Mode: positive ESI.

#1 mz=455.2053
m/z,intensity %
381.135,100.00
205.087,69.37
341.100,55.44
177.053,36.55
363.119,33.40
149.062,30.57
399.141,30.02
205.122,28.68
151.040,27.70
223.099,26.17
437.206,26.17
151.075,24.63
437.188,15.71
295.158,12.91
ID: C26H31O7+; most likely C26H30O7 as [M+H]+. No structure assigned. Observed at 6.5 min.
Peak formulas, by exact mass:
151.040 C8H7O3+
151.075 C9H11O2+
205.087 C12H13O3+
205.122 C13H17O2+
223.099 C12H15O4+
295.158 C16H23O5+ loss of C10H8O2
341.100 C19H17O6+ loss of C7H14O
381.135 C22H21O6+ loss of C4H10O
399.141 C22H23O7+ loss of C4H8

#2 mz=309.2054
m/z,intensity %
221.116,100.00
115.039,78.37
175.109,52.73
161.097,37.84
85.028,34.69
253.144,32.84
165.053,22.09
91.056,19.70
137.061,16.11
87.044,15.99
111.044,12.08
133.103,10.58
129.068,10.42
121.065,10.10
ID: C18H29O4+; most likely C18H28O4 as [M+H]+. No structure assigned. Observed at 6.5 min.
Peak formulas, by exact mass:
85.028 C4H5O2+
87.044 C4H7O2+
111.044 C6H7O2+ loss of C12H22O2
115.039 C5H7O3+ loss of C13H22O
121.065 C8H9O+ loss of C10H20O3
133.103 C10H13+ loss of C8H16O4
137.061 C8H9O2+ loss of C10H20O2
161.097 C11H13O+ loss of C7H16O3
221.116 C13H17O3+ loss of C5H12O
253.144 C14H21O4+ loss of C4H8

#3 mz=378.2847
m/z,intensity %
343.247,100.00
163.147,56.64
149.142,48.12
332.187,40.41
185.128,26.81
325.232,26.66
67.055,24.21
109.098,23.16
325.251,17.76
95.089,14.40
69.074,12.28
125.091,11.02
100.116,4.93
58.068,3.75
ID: Composition C19H40NO6+; not identified further. A better scan would help confirm this. Observed at 6.5 min.

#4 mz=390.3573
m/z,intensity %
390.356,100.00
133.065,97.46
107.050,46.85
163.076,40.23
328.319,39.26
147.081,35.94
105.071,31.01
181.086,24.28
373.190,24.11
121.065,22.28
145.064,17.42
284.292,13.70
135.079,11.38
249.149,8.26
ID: Best ion formula, uncertain: C22H48NO4+. Observed at 6.5 min.

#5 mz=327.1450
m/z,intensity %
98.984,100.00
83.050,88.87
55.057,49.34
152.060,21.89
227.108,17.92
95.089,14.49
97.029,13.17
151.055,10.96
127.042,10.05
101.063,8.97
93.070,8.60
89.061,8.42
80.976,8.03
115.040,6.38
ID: Fragments with one fitting formula: 93.070 C7H9+, 89.061 C4H9O2+. Observed at 6.5 min.

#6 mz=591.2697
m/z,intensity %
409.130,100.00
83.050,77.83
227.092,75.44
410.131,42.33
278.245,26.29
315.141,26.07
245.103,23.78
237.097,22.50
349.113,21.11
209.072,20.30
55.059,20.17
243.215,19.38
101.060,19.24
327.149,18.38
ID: Unknown. Observed at 6.5 min.

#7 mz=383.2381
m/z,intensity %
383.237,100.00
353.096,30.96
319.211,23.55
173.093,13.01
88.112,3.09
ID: Best ion formula, uncertain: C19H36NaO6+. This ion alone may not settle the call. Observed at 6.5 min.
Peak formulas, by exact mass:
319.211 C16H31O6+ loss of C3H5Na
383.237 C19H36NaO6+ (precursor)

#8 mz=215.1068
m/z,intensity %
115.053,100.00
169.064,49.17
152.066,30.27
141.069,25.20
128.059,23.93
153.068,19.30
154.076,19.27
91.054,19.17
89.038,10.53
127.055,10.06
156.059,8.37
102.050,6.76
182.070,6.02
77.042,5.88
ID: Losses from the precursor: C2H6O to 169.064. Fragments with one fitting formula: 127.055 C10H7+. Observed at 6.5 min.

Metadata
Source given for the study: unidentified soil organisms
MS platform: TripleTOF 5600
Method: positive mode, TripleTOF 5600
Material: soil
Title: Nitrogen deposition soil samples
